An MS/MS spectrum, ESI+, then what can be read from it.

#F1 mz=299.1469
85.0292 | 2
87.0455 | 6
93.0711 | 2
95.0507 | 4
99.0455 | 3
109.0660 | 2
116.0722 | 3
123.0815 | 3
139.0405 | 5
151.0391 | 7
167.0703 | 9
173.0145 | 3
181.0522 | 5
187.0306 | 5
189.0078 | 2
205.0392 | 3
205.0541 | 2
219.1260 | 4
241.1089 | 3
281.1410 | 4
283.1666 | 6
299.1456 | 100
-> Tentative composition C13H24NaO6+. May be an in-source fragment. Retention time: 0.8 min.

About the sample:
Study organism: Bike
Instrument: Q Exactive
Study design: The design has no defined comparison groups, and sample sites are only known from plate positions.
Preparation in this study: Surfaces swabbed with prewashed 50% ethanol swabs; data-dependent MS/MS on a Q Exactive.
Setting: bike and helmet surfaces
Material: swab of bike, helmet or lock surface
Extract: 50% ethanol swab
Title: Wide MS Course Human Habitat Group 1
